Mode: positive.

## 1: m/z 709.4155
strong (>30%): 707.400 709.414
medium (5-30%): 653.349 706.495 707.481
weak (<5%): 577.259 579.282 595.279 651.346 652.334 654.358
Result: Losses from the precursor: C4H8 to 653.349. Formula candidates: C38H61O12+ (60% of fragment height). Retention time: 9.8 min.

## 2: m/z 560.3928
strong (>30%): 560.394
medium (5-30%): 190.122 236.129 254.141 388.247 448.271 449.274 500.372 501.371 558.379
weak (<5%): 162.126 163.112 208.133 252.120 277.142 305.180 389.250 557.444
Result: Likely formula C31H55NO6 ([M+Na]+, ion C31H55NNaO6+). Retention time: 9.6 min.
Peaks:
162.126: C9H17NNa+
163.112: C11H15O+
190.122: C12H16NO+
208.133: C12H18NO2+
236.129: C13H18NO3+
252.120: C11H19NNaO4+
388.247: C21H35NNaO4+ (loss of C10H20O2)
560.394: precursor

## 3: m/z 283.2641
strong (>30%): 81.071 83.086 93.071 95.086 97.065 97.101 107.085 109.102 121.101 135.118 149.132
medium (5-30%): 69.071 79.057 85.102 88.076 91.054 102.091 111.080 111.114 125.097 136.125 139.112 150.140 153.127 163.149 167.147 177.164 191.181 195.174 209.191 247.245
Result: Likely formula C18H34O2 ([M+H]+, ion C18H35O2+). Likely class: Fatty Acyls. Retention time: 9.0 min.
Peaks:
83.086: C6H11+
85.102: C6H13+ (loss of C12H22O2)
91.054: C7H7+ (loss of C11H28O2)
95.086: C7H11+ (loss of C11H24O2)
97.065: C6H9O+ (loss of C12H26O)
97.101: C7H13+ (loss of C11H22O2)
107.085: C8H11+ (loss of C10H24O2)
109.102: C8H13+ (loss of C10H22O2)
111.080: C7H11O+ (loss of C11H24O)
121.101: C9H13+ (loss of C9H22O2)
125.097: C8H13O+ (loss of C10H22O)
135.118: C10H15+ (loss of C8H20O2)
139.112: C9H15O+ (loss of C9H20O)
149.132: C11H17+ (loss of C7H18O2)
153.127: C10H17O+ (loss of C8H18O)
195.174: C13H23O+ (loss of C5H12O)
209.191: C14H25O+ (loss of C4H10O)

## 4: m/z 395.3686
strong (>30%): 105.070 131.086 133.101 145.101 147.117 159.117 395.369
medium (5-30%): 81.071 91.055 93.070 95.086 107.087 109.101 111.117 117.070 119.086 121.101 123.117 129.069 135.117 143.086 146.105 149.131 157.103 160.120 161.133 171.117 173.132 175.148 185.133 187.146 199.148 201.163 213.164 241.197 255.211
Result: Best ion formula, uncertain: C29H47+. Likely class: Steroids and steroid derivatives. Retention time: 9.7 min.
Possible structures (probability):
Ikshusterol, CCC(CCC(C)C1CCC2C3C(O)C=C4CC(O)CCC4(C)C3CCC12C)C(C)C as [M+H-2H2O]+, p=0.19
Stigmast-4-ene-3,6-diol, CCC(CCC(C)C1CCC2C3CC(O)C4=CC(O)CCC4(C)C3CCC12C)C(C)C as [M+H-2H2O]+, p=0.04
CCC(CCC(C)C1CCC2C3C=CC4=CC=CCC4(C)C3CCC12C)C(C)C as [M+H]+, p=0.04
none of these, p=0.73
Peaks:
93.070: C7H9+
95.086: C7H11+
105.070: C8H9+
107.087: C8H11+
109.101: C8H13+
111.117: C8H15+
117.070: C9H9+
119.086: C9H11+
121.101: C9H13+
123.117: C9H15+
129.069: C10H9+
131.086: C10H11+
133.101: C10H13+
135.117: C10H15+
143.086: C11H11+
145.101: C11H13+
147.117: C11H15+
159.117: C12H15+
161.133: C12H17+
171.117: C13H15+
173.132: C13H17+
175.148: C13H19+
185.133: C14H17+
199.148: C15H19+ (loss of C14H28)
201.163: C15H21+ (loss of C14H26)
213.164: C16H21+ (loss of C13H26)
255.211: C19H27+ (loss of C10H20)
395.369: precursor

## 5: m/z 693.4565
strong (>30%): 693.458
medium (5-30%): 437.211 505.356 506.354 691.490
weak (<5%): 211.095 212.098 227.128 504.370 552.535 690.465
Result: The ion is C37H66NaO10+. A better scan would help confirm this. Retention time: 9.5 min.

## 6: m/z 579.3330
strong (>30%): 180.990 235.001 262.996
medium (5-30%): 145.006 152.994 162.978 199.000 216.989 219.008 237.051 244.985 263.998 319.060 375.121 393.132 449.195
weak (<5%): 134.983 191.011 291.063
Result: Likely formula C28H51O10P ([M+H]+, ion C28H52O10P+). A better scan would help confirm this. Retention time: 8.7 min.
Possible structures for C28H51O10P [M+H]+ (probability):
CCCCOC(=O)CC(C(=O)OCCCC)P(=O)(OCCCC)C(CC(=O)OCCCC)C(=O)OCCCC (in silico), p=0.13
none of these, p=0.87
Peaks:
152.994: C3H6O5P+
162.978: C4H4O5P+
180.990: C4H6O6P+
191.011: C6H8O5P+
199.000: C4H8O7P+
216.989: C7H6O6P+
235.001: C7H8O7P+
237.051: C8H14O6P+
244.985: C8H6O7P+
291.063: C11H16O7P+
393.132: C16H26O9P+ (loss of C12H26O)
449.195: C20H34O9P+ (loss of C8H18O)

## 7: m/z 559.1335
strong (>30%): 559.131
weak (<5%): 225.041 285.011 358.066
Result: Likely siloxane background ion. A better scan would help confirm this. Retention time: 8.9 min.

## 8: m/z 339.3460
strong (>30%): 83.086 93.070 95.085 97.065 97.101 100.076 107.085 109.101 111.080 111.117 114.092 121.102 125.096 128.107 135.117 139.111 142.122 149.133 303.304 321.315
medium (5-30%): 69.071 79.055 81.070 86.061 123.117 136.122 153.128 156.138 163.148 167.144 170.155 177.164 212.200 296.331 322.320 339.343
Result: Low-mass fragments fit 135.117 C10H15+, 123.117 C9H15+, 121.102 C9H13+, 114.092 C6H12NO+, 111.117 C8H15+, 109.101 C8H13+, 107.085 C8H11+, 97.101 C7H13+, 95.085 C7H11+, 93.070 C7H9+, 86.061 C4H8NO+, 83.086 C6H11+, 81.070 C6H9+, 79.055 C6H7+, 69.071 C5H9+. Retention time: 9.7 min.

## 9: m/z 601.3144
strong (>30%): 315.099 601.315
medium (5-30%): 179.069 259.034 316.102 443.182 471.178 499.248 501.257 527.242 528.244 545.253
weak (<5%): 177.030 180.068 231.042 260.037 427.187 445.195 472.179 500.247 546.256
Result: Likely formula C28H51O10P ([M+Na]+, ion C28H51NaO10P+). Retention time: 8.7 min.
Peaks:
177.030: C4H11NaO4P+
179.069: C8H12NaO3+
259.034: C8H13NaO6P+
427.187: C19H33NaO7P+ (loss of C9H18O3)
443.182: C19H33NaO8P+ (loss of C9H18O2)
445.195: C19H35NaO8P+ (loss of C9H16O2)
471.178: C20H33NaO9P+ (loss of C8H18O)
499.248: C25H40O8P+ (loss of C3H11NaO2)
501.257: C23H43NaO8P+ (loss of C5H8O2)
601.315: precursor

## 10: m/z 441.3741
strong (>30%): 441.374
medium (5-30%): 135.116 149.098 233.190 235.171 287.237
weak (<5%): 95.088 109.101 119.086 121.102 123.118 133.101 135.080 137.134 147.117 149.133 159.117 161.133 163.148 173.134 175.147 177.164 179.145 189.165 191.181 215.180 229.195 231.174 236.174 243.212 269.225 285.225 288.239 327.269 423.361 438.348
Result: [M+H]+ of C30H48O2, probably 11-oxo-alpha-amyrin, CC1CCC2(C)CCC3(C)C(=CC(=O)C4C5(C)CCC(O)C(C)(C)C5CCC43C)C2C1C. Likely class: Prenol lipids. Retention time: 9.4 min.
Possible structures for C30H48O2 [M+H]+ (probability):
11-oxo-alpha-amyrin, CC1CCC2(C)CCC3(C)C(=CC(=O)C4C5(C)CCC(O)C(C)(C)C5CCC43C)C2C1C, p=0.71
11-oxo-beta-amyrin, CC1(C)CCC2(C)CCC3(C)C(=CC(=O)C4C5(C)CCC(O)C(C)(C)C5CCC43C)C2C1, p=0.16
none of these, p=0.13
Peaks:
109.101: C8H13+
119.086: C9H11+
121.102: C9H13+
133.101: C10H13+
135.080: C9H11O+
135.116: C10H15+
147.117: C11H15+
149.133: C11H17+
159.117: C12H15+
161.133: C12H17+
163.148: C12H19+
175.147: C13H19+
177.164: C13H21+
189.165: C14H21+
215.180: C16H23+
229.195: C17H25+
231.174: C16H23O+
233.190: C16H25O+
235.171: C15H23O2+
243.212: C18H27+ (loss of C12H22O2)
269.225: C20H29+ (loss of C10H20O2)
287.237: C20H31O+ (loss of C10H18O)
327.269: C23H35O+ (loss of C7H14O)
423.361: C30H47O+ (loss of H2O)
441.374: precursor

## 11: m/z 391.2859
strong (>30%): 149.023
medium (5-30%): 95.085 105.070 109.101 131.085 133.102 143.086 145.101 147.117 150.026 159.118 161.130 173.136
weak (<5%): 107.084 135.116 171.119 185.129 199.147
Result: Likely formula C24H38O4 ([M+H]+, ion C24H39O4+). Retention time: 9.7 min.
Possible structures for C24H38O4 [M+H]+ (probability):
CCCOC(=O)OC1CCC2C3CCC4CC(OC)C=CC4(C)C3CCC12C, p=0.07
CCOC(=O)OC1CCC2C3CCC4=CC(OCC)CCC4(C)C3CCC12C, p=0.05
none of these, p=0.88
Peaks:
95.085: C7H11+
105.070: C8H9+
109.101: C8H13+
131.085: C10H11+
133.102: C10H13+
135.116: C10H15+
143.086: C11H11+
145.101: C11H13+
147.117: C11H15+
149.023: C8H5O3+
159.118: C12H15+
199.147: C15H19+ (loss of C9H20O4)

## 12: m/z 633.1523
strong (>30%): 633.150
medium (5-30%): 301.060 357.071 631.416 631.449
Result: Likely siloxane background ion. A better scan would help confirm this. Retention time: 9.5 min.

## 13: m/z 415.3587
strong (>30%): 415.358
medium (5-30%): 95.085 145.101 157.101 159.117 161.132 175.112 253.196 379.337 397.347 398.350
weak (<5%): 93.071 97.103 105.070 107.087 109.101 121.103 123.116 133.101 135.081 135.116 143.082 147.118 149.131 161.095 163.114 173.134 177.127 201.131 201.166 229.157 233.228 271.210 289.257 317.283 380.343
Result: Likely formula C28H46O2 ([M+H]+, ion C28H47O2+). Likely class: Steroids and steroid derivatives. Retention time: 9.6 min.
Possible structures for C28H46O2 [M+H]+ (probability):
CC(C)C(C)CCC(C)C1CCC2C3C(C=O)=C4CC(O)CCC4(C)C3CCC12C, p=0.17
7-Ketocampesterol, CC(C)C(C)CCC(C)C1CCC2C3C(=O)C=C4CC(O)CCC4(C)C3CCC12C, p=0.12
CCC(CCCC1CCC2C3C(=O)C=C4CC(O)CCC4(C)C3CCC12C)C(C)C, p=0.03
none of these, p=0.68
Peaks:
95.085: C7H11+
105.070: C8H9+
109.101: C8H13+
123.116: C9H15+
133.101: C10H13+
135.081: C9H11O+
135.116: C10H15+
145.101: C11H13+
147.118: C11H15+
149.131: C11H17+
157.101: C12H13+
159.117: C12H15+
161.132: C12H17+
175.112: C12H15O+
177.127: C12H17O+
229.157: C16H21O+ (loss of C12H26O)
317.283: C22H37O+ (loss of C6H10O)
379.337: C28H43+ (loss of 2 H2O)
397.347: C28H45O+ (loss of H2O)
415.358: precursor

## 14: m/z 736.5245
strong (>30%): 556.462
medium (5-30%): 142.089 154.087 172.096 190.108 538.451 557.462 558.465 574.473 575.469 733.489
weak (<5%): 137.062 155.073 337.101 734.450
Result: Likely formula C38H73NO12 ([M+H]+, ion C38H74NO12+). Retention time: 8.7 min.

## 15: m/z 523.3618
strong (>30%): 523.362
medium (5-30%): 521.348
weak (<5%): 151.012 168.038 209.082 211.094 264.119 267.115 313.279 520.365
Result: Best ion formula, uncertain: C28H52NaO7+. Retention time: 9.1 min.

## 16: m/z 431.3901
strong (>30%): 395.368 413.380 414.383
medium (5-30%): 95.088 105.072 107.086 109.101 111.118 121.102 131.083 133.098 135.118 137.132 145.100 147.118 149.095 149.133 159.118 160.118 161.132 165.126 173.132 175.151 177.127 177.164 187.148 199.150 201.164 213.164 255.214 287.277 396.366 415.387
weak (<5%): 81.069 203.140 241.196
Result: Likely formula C29H50O2 ([M+H]+, ion C29H51O2+). Likely class: Steroids and steroid derivatives. Retention time: 9.2 min.
Possible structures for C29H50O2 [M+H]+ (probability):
CCC(CCC(C)C1CCC2C3CC4OC45CC(O)CCC5(C)C3CCC12C)C(C)C, p=0.09
CCC(CCC(C)C1CCC2C3CC=C4CC(O)CCC4(CO)C3CCC12C)C(C)C, p=0.04
none of these, p=0.87
Peaks:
81.069: C6H9+
107.086: C8H11+
109.101: C8H13+
111.118: C8H15+
121.102: C9H13+
135.118: C10H15+
137.132: C10H17+
145.100: C11H13+
147.118: C11H15+
149.095: C10H13O+
149.133: C11H17+
161.132: C12H17+
173.132: C13H17+
177.127: C12H17O+
177.164: C13H21+
187.148: C14H19+
201.164: C15H21+
213.164: C16H21+
395.368: C29H47+ (loss of 2 H2O)
413.380: C29H49O+ (loss of H2O)

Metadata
Sample origin: Homo sapiens
Mass spectrometer: maXis
Study design: Untargeted LC-MS/MS metabolomics of human fecal samples extracted with methanol.
Preparation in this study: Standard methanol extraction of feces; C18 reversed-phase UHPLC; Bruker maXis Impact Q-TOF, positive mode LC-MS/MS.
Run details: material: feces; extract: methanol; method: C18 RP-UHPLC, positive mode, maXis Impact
Dataset: DDW fecal samples
